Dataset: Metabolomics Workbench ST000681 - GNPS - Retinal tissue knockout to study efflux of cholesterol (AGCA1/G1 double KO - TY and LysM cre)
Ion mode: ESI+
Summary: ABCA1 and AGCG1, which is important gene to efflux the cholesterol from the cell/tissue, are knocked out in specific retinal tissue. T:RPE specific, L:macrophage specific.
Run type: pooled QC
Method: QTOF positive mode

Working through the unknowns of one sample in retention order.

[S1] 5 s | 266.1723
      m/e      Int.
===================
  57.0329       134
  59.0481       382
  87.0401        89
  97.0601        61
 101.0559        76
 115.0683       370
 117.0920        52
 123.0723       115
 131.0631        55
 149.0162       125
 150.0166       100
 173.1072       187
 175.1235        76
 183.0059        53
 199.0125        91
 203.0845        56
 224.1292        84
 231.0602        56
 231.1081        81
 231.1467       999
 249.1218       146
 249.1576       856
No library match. Formula: undetermined. Low-mass fragments fit 117.0920 C6H13O2+, 59.0481 C3H7O+, 57.0329 C3H5O+.

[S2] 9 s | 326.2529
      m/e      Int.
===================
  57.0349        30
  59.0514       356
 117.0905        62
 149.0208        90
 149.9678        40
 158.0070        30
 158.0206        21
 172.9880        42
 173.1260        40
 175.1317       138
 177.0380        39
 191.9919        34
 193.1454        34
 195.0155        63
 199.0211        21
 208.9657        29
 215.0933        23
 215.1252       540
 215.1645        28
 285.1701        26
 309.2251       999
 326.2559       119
Likely formula C15H32O6 ([M+NH4]+, ion C15H36NO6+). This scan alone may not settle the call. Confidence 0.89.
Structure candidates for C15H32O6 [M+NH4]+, most likely first: PPG (5), CC(O)COC(C)COC(C)COC(C)COC(C)CO, p=0.11; OCCCOCCCOCCCOCCCOCCCO, p=0.10; CC(O)COCC(C)OC(C)COCC(C)OC(C)CO, p=0.03; something else, p=0.76

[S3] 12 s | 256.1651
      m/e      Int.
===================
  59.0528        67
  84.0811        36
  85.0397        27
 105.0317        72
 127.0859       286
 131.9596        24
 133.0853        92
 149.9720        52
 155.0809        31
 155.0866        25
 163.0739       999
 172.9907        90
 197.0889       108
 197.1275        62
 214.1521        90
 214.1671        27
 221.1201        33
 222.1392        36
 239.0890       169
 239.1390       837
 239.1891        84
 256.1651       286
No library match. Ranked ion formulas (unconfirmed): C12H22N3O3+ 0.65. Top candidate: [M+H]+ of C12H21N3O3. Neutral losses: NH3 to 239.1390.

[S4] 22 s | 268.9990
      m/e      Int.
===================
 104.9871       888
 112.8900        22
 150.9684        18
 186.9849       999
Reads as salt cluster ion (C6H9O6Na4+). This scan alone may not settle the call. Confidence 0.95.

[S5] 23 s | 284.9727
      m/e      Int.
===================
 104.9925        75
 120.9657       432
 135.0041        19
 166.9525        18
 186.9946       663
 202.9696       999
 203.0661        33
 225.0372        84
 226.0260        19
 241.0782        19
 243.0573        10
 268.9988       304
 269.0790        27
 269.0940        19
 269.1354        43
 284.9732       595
Reads as salt cluster ion (C6H9O6Na3K+). Confidence 0.97.

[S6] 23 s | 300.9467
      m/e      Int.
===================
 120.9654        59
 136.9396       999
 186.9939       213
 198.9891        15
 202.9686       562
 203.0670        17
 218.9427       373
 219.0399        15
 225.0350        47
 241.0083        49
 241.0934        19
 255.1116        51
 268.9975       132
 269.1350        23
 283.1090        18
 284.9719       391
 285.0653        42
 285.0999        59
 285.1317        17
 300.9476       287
Reads as inorganic or metal-containing ion. Confidence 0.80.

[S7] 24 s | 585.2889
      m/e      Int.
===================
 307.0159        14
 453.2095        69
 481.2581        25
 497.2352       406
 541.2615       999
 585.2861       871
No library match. Ranked ion formulas (unconfirmed): C27H46NaO12+ 0.29.

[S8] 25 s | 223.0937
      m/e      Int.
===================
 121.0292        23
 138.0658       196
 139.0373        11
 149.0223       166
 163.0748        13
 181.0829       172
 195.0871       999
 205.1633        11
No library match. Formula: undetermined. Neutral losses: C2H2O to 181.0829.

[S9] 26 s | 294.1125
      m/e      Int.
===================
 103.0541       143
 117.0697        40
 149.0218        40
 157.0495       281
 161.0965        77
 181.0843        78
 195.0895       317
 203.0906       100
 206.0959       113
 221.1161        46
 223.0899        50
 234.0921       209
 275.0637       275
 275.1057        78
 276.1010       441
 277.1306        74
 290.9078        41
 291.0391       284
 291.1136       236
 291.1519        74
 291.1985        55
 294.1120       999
Best ion formula, uncertain: C18H16NO3+. This scan alone may not settle the call.

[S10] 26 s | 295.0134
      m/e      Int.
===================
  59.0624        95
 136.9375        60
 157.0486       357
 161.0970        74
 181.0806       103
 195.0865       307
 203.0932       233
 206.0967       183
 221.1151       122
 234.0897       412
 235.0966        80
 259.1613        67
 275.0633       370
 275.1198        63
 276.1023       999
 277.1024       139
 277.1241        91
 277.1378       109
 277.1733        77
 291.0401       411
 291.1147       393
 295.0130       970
Reads as inorganic or metal-containing ion. This scan alone may not settle the call. Confidence 0.77.

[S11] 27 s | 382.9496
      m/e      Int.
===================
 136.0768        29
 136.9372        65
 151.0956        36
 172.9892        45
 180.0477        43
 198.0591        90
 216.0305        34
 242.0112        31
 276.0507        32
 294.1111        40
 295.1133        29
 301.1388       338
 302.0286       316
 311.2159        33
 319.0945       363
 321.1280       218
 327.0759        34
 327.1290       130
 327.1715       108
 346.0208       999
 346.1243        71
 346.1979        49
Reads as inorganic or metal-containing ion. This scan alone may not settle the call. Confidence 0.54.

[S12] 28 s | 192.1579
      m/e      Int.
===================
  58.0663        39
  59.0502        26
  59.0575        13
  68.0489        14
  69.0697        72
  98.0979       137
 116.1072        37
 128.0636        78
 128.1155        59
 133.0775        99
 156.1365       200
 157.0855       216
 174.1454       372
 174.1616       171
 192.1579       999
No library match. Formula: undetermined. Neutral losses: 2 H2O to 156.1365.

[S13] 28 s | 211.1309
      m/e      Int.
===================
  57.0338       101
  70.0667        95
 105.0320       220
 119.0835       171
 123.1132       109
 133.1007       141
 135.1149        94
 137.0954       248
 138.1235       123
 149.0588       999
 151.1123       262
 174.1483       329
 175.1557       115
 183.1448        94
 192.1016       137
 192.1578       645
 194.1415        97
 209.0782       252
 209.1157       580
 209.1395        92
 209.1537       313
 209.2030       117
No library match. Formula: undetermined. Low-mass fragments fit 133.1007 C10H13+, 57.0338 C3H5O+.

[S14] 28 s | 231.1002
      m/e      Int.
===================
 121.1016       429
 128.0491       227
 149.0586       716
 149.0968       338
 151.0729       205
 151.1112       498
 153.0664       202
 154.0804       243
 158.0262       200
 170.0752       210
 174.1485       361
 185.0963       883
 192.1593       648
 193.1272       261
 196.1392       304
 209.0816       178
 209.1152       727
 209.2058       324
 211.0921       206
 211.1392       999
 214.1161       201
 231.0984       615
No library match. Formula: undetermined. Neutral losses: HF to 211.0921. Low-mass fragments fit 149.0968 C10H13O+, 121.1016 C9H13+.

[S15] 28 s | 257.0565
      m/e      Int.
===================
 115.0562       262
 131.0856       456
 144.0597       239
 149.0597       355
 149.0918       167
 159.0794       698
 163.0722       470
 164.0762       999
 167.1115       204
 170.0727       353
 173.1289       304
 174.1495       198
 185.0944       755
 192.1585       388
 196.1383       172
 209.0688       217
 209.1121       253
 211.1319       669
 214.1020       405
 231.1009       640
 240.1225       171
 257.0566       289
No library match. Formula: undetermined. Neutral losses: H3PO4 to 159.0794. Low-mass fragments fit 131.0856 C10H11+.
